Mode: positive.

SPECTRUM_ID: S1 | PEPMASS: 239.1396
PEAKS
108.0439/2333(C6H6NO+) 109.0756/2451(C6H9N2+) 110.0608/2412(C6H8NO+) 134.0597/3726(C8H8NO+) 135.0919/10000 146.0829/2333(C9H10N2+•) 160.0393/2744 177.0657/3687(C9H9N2O2+ (loss of C3H10O))
180.1117/2922 221.1284/3391(C12H17N2O2+ (loss of H2O))
ID: Ion formula probably C12H19N2O3+. Retention time: 2.6 min.
Chance of each structure for C12H18N2O3 [M+H]+: 37% N-[3-[bis(2-hydroxyethyl)amino]phenyl]acetamide, CC(=O)Nc1cccc(N(CCO)CCO)c1; 63% other

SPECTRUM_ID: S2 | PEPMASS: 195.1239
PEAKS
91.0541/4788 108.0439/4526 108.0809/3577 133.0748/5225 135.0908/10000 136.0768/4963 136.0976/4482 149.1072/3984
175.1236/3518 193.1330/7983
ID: Ion formula probably C9H15N4O+. Retention time: 2.6 min.

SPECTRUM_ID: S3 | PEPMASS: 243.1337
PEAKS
106.0641/3345(C7H8N+) 133.0764/5146(C8H9N2+) 134.0838/4172(C8H10N2+•) 135.0926/4082 147.0921/9282 159.0901/3547 161.1064/6050(C10H13N2+ (loss of CH6O4)) 181.0972/2996(C9H13N2O2+ (loss of C2H6O2))
189.1015/10000(C11H13N2O+ (loss of 3 H2O)) 207.1114/5273(C11H15N2O2+ (loss of 2 H2O))
ID: Ion C11H19N2O4+, likely [M+H]+ of C11H18N2O4; structure open. Retention time: 2.7 min.

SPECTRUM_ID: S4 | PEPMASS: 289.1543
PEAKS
79.0535/771(C6H7+) 94.0694/941 103.0553/787(C8H7+) 105.0697/10000(C8H9+) 106.0736/795 147.0880/733 161.0690/880 163.1252/787
201.1339/826 289.1518/2446(precursor)
ID: Ion C16H21N2O3+, likely [M+H]+ of C16H20N2O3; structure open. Retention time: 2.7 min.

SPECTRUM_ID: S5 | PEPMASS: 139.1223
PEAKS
68.9888/774 92.0591/1283 96.0624/896 97.0766/1527(C5H9N2+ (loss of C3H6)) 109.0935/713 110.0812/794 121.0358/1365 123.0916/10000(C7H11N2+ (loss of CH4))
124.0988/3176 139.1237/2423(precursor)
ID: Ion formula probably C8H15N2+. The call may need more than this one scan. Retention time: 2.8 min.

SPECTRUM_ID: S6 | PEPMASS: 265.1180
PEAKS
108.0851/1621 130.0477/1621 136.0758/10000(C8H10NO+) 149.1069/2212(C9H13N2+) 153.0658/2061(C7H9N2O2+) 161.0755/2939 162.1101/1635 175.0868/3145(C10H11N2O+ (loss of C3H6O3))
179.0841/1786 265.1161/3792(precursor)
ID: Ion C13H17N2O4+, likely [M+H]+ of C13H16N2O4; structure open. Retention time: 2.8 min.

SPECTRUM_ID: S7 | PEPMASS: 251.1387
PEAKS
109.0757/1165(C6H9N2+) 122.0587/1031(C7H8NO+) 145.0759/2705(C9H9N2+) 146.0812/1152 147.0897/1266 151.0898/1105 160.0994/4956(C10H12N2+•) 161.1069/2050(C10H13N2+ (loss of C3H6O3))
173.1069/1936(C11H13N2+ (loss of C2H6O3)) 251.1385/10000(precursor)
ID: Ion C13H19N2O3+, likely [M+H]+ of C13H18N2O3; structure open. Retention time: 2.8 min.

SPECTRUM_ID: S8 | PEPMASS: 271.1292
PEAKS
131.0601/5317(C8H7N2+) 132.0666/4280(C5H10NO3+) 135.0907/3945 145.0757/10000(C9H9N2+) 147.0909/3843 159.0899/6099 163.0876/7397(C9H11N2O+) 187.0860/4849(C11H11N2O+ (loss of CH8O4))
205.0976/5742(C11H13N2O2+ (loss of CH6O3)) 223.1079/3799(C11H15N2O3+ (loss of CH4O2))
ID: Tentatively OCC(O)C=Cc1cnc(CC(O)C(O)CO)cn1 or a related isomer (C12H18N2O5, [M+H]+). Retention time: 2.8 min.
Chance of each structure for C12H18N2O5 [M+H]+: 17% OCC(O)C=Cc1cnc(CC(O)C(O)CO)cn1; 83% other

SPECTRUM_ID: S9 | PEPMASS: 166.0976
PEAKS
94.0655/1169(C6H8N+ (loss of C2H4N2O)) 106.0579/1396 107.0611/1868(C6H7N2+ (loss of C2H5NO)) 119.0591/1239(C7H7N2+ (loss of CH5NO)) 120.0720/1222 121.0755/10000(C7H9N2+ (loss of CH3NO)) 122.0831/1973(C7H10N2+•) 133.0748/1727
136.0710/1152 149.0693/2303
ID: Ion C8H12N3O+, likely [M+H]+ of C8H11N3O; structure open. Retention time: 2.8 min.

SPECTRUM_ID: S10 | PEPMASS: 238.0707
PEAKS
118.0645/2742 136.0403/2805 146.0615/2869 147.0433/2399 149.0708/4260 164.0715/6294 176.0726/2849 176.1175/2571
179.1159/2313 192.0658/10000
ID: The ion is C11H12NO5+. Some main peaks are unassigned, so the spectrum may be mixed. Retention time: 2.8 min.

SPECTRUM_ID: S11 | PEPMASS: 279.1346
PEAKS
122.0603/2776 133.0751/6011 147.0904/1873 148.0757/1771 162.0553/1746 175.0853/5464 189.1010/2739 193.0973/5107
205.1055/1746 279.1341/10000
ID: Tentative formulas, best first: C14H19N2O4+ 0.50. The first would be C14H18N2O4 as [M+H]+. Under C14H19N2O4+: peaks explained: 193.0973 C10H13N2O2+, 189.1010 C11H13N2O+, 175.0853 C10H11N2O+, 162.0553 C9H8NO2+, 148.0757 C9H10NO+, 133.0751 C8H9N2+, 122.0603 C7H8NO+. Retention time: 2.9 min.

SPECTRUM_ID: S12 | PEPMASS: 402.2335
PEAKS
163.1224/3845(C10H15N2+) 217.1332/3384(C13H17N2O+) 222.1693/4182(C10H24NO4+) 235.1426/3394 253.1541/5796(C13H21N2O3+) 277.1557/1841(C15H21N2O3+) 312.2034/5562(C14H26N5O3+ (loss of C3H6O3)) 343.1875/4263(C16H27N2O6+ (loss of CH5N3))
384.2264/2086(C17H30N5O5+ (loss of H2O)) 402.2349/10000(precursor)
ID: Ion C17H32N5O6+, likely [M+H]+ of C17H31N5O6; structure open. Retention time: 2.9 min.

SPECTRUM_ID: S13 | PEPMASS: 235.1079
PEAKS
83.0487/3005(C5H7O+) 107.0610/2175(C6H7N2+) 111.0434/10000(C6H7O2+) 136.0749/3223(C8H10NO+ (loss of C4H5NO2)) 147.0923/1877 149.0776/1925 163.0508/2003(C8H7N2O2+ (loss of C4H8O)) 189.1037/1643
191.1192/1737(C11H15N2O+ (loss of CO2)) 219.0771/2551(C11H11N2O3+ (loss of CH4))
ID: [M+H]+ of C12H14N2O3; best candidate, uncertain: COc1ncccc1NCc1ccc(CO)o1. Retention time: 2.9 min.
Chance of each structure for C12H14N2O3 [M+H]+: 64% COc1ncccc1NCc1ccc(CO)o1; 36% other

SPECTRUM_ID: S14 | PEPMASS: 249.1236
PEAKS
91.0527/779 94.0641/899(C6H8N+) 133.0763/2078(C8H9N2+) 145.0746/3816 146.0599/726(C9H8NO+) 146.0836/4548(C9H10N2+•) 147.0889/1305 163.0865/10000(C9H11N2O+ (loss of C4H6O2))
205.1154/753 249.1244/5645(precursor)
ID: Ion C13H17N2O3+, likely [M+H]+ of C13H16N2O3; structure open. Retention time: 2.9 min.

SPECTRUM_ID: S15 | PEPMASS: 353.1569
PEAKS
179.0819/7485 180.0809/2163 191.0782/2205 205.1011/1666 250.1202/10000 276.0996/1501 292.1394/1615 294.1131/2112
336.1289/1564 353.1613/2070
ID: Precursor loses NH3 to 336.1289. Retention time: 3.0 min.

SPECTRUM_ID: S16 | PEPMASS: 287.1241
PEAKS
137.0703/8975(C7H9N2O+) 152.0705/4084(C8H10NO2+) 161.0710/3950(C9H9N2O+) 163.0860/4336(C9H11N2O+) 180.0747/3428 191.0826/10000(C10H11N2O2+ (loss of C2H8O4)) 192.0646/4556(C10H10NO3+ (loss of C2H9NO3)) 196.0610/4958(C9H10NO4+ (loss of C3H9NO2))
209.0926/3579(C10H13N2O3+ (loss of C2H6O3)) 227.1022/6572(C10H15N2O4+ (loss of C2H4O2))
ID: Ion formula probably C12H19N2O6+. Retention time: 3.1 min.

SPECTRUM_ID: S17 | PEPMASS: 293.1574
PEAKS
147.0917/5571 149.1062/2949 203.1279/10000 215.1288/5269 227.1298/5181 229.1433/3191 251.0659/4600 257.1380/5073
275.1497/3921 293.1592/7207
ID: Unknown. Retention time: 3.1 min.

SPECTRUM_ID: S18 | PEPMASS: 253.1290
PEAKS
94.0714/2488 103.0535/2539(C8H7+) 110.0975/4133(C7H12N+) 120.0807/6377(C8H10N+) 122.0950/2576 160.0997/7349(C10H12N2+•) 161.1052/4363 166.0870/4133(C9H12NO2+ (loss of C2H5N3O))
173.1051/3967 251.1404/10000
ID: Ion formula probably C11H17N4O3+. Retention time: 3.1 min.

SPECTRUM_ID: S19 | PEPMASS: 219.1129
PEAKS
118.0525/1853(C7H6N2+•) 124.0801/1885 133.0761/10000(C8H9N2+ (loss of C4H6O2)) 145.0727/1542 146.0840/3958(C9H10N2+•) 148.0960/1573 159.0908/2212(C10H11N2+ (loss of C2H4O2)) 160.0983/1869(C10H12N2+•)
202.0938/1963 219.1151/1901(precursor)
ID: Ion C12H15N2O2+, likely [M+H]+ of C12H14N2O2; structure open. Retention time: 3.1 min.
Chance of each structure for C12H14N2O2 [M+H]+: 12% 7-methyl-2-propyl-3H-benzimidazole-5-carboxylic acid, CCCc1nc2c(C)cc(C(=O)O)cc2[nH]1; 11% CC1Nc2ccccc2NC2COC(=O)C12; 77% other

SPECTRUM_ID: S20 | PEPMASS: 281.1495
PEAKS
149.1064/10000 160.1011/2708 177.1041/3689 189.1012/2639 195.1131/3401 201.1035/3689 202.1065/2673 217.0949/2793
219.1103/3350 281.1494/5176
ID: Ion formula probably C14H21N2O4+. Retention time: 3.2 min.

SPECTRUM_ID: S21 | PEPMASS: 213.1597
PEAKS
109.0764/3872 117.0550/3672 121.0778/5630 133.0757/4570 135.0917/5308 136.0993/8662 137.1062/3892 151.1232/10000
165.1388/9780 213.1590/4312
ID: Ion C11H21N2O2+, likely [M+H]+ of C11H20N2O2; structure open. Retention time: 3.2 min.

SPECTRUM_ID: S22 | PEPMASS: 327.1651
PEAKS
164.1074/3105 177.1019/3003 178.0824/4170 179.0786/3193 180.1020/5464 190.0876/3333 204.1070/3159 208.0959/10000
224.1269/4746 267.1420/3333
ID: Tentative formulas, best first: C14H23N4O5+ 0.15. Retention time: 3.2 min.

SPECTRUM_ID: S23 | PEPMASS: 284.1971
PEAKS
133.0752/2410(C8H9N2+) 147.0923/2673 177.1387/4309(C11H17N2+) 180.0652/4854 180.1020/10000(C10H14NO2+) 189.1378/2285(C12H17N2+ (loss of C2H9NO3)) 201.1368/1750 208.0614/3704
218.1647/2617(C13H20N3+ (loss of CH6O3)) 231.1494/2325(C14H19N2O+ (loss of 2 H2O + NH3))
ID: Ion formula probably C14H26N3O3+. This scan alone may not settle the call. Retention time: 3.2 min.

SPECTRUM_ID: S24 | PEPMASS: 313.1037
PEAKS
94.0684/883 110.0590/2671(C6H8NO+) 124.0381/771(C6H6NO2+) 138.0546/10000(C7H8NO2+) 149.1070/1028(C9H13N2+) 156.0661/1338(C7H10NO3+) 184.0594/6372(C8H10NO4+) 192.0652/930(C10H10NO3+)
267.0992/1022(C12H15N2O5+ (loss of CH2O2)) 295.1203/798
ID: Ion formula probably C13H17N2O7+. Retention time: 3.2 min.

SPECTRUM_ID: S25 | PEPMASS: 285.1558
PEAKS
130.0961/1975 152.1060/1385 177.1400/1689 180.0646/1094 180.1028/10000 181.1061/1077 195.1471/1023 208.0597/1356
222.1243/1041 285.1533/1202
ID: Tentative formulas, best first: C12H21N4O4+ 0.49. Retention time: 3.2 min.

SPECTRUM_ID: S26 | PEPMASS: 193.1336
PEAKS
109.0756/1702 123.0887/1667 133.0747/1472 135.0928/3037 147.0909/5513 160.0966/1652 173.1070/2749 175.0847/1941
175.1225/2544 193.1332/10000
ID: Ion C11H17N2O+, likely [M+H]+ of C11H16N2O; structure open. Retention time: 3.3 min.

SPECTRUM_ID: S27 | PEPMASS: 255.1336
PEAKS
133.0748/3053(C8H9N2+) 134.0933/3199 151.0863/7137(C8H11N2O+) 163.1256/4248 177.1382/10000(C11H17N2+ (loss of CH2O4)) 191.1539/3413 192.0641/3174(C10H10NO3+ (loss of C2H9NO)) 237.1254/4295
237.1582/3245 255.1333/3221(precursor)
ID: Ion formula probably C12H19N2O4+. Retention time: 3.3 min.

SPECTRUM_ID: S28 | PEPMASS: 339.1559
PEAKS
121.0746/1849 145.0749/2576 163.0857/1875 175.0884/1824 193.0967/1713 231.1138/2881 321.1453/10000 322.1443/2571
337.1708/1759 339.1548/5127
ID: Precursor loses H2O to 321.1453, C6H10O4 to 193.0967. Retention time: 3.3 min.

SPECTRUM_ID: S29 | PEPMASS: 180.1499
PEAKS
118.0649/1244 121.0761/5962(C7H9N2+ (loss of C3H9N)) 122.0842/6963(C7H10N2+•) 123.0890/1006 133.0755/2084 135.0905/1220 139.0856/1881 147.0911/774
163.1233/10000(C10H15N2+ (loss of NH3)) 164.1268/1166
ID: Ion C10H18N3+, likely [M+H]+ of C10H17N3; structure open. This scan alone may not settle the call. Retention time: 3.4 min.

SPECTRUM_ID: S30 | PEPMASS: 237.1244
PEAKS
96.0814/1395(C6H10N+) 108.0458/1471 120.0800/1636(C8H10N+) 132.0784/2206 133.0872/2754 146.0966/1268(C10H12N+ (loss of C2H5NO3)) 148.1112/10000(C10H14N+ (loss of C2H3NO3)) 158.0970/1508(C11H12N+ (loss of CH5NO3))
175.1236/2776(C11H15N2+ (loss of CH2O3)) 191.1203/1298
ID: Ion C12H17N2O3+, likely [M+H]+ of C12H16N2O3; structure open. Retention time: 3.4 min.

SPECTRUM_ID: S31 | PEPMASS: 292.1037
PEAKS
111.0072/3748(C5H3O3+) 129.0182/3594(C5H5O4+) 139.0016/2869 161.1094/2465 175.0880/2395 182.0809/10000(C9H12NO3+) 187.0904/3188 192.0668/5669(C10H10NO3+)
203.1186/3481 210.0778/2493
ID: Ion C11H18NO8+, likely [M+H]+ of C11H17NO8; structure open. Class: Carboxylic acids and derivatives. This scan alone may not settle the call. Retention time: 3.4 min.
Chance of each structure for C11H17NO8 [M+H]+: 8% CC(C)C(NC(=O)CC(O)(CC(=O)O)C(=O)O)C(=O)O (in silico); 6% CC(C)C(NC(=O)C(O)(CC(=O)O)CC(=O)O)C(=O)O (in silico); 86% other

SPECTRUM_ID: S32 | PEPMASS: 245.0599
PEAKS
80.0508/872 84.0430/689 96.0460/918 108.0440/1420(C6H6NO+) 114.0382/3147(C5H8NS+) 142.0324/10000(C6H8NOS+) 144.0278/586(C5H6NO4+) 145.0769/573(C9H9N2+ (loss of H4O4S))
146.0841/552 147.0914/598
ID: Ion formula probably C9H13N2O4S+. Class: Carboxylic acids and derivatives. Retention time: 3.4 min.

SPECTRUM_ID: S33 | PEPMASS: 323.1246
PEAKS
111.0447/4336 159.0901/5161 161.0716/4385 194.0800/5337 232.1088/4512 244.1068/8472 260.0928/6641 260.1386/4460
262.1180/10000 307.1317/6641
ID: Ion formula probably C15H19N2O6+. This ion alone may not settle the call. Retention time: 3.4 min.

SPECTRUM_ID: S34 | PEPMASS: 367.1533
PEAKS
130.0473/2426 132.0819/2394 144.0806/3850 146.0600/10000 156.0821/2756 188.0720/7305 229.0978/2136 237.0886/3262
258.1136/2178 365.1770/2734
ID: By mass alone: 144.0806 C10H10N+, 132.0819 C9H10N+. Retention time: 3.4 min.

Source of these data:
Sample origin: Solanum tuberosum
Acquired on: maXis Impact
Flesh color: Red
Treatment: Chips
Strain: Mountain Rose
Material: potato tuber
Method: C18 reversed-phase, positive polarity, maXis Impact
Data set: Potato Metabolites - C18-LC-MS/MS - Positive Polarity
Keywords: Potato metabolites
